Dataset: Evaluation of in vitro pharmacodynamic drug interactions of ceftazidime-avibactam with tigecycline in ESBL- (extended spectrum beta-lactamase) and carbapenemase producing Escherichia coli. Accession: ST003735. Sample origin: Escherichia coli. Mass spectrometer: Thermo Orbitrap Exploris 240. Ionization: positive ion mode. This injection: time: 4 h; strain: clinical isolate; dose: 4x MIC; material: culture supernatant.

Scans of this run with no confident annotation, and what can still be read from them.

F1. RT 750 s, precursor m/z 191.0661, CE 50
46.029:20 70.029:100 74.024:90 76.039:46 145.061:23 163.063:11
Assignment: [M+H]+ of C6H10N2O5; best candidate, uncertain: H-ASP(GLY-OH)-OH, NC(CC(=O)NCC(=O)O)C(=O)O.
Possible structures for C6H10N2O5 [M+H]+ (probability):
  H-ASP(GLY-OH)-OH, NC(CC(=O)NCC(=O)O)C(=O)O 58%
  NC(CC(=O)O)C(=O)NCC(=O)O 8%
  other 34%
Annotated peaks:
  145.061: C5H9N2O3+ (loss of CH2O2)
  76.039: C2H6NO2+
  74.024: C2H4NO2+
  70.029: C3H4NO+
  46.029: CH4NO+

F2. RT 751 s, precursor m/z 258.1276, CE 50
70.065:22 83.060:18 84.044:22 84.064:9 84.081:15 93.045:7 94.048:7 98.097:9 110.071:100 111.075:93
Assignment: C10H17N4O4+; most likely C10H16N4O4 as [M+H]+. No structure assigned. Likely class: Carboxylic acids and derivatives. The selected precursor is its M+1 isotope peak.

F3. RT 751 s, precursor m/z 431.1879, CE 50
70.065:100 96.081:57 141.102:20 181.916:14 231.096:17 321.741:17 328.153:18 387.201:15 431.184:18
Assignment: Low-mass fragments fit 141.102 C7H13N2O+, 96.081 C6H10N+, 70.065 C4H8N+. Formula candidates: C16H27N6O8+, score 0.17.
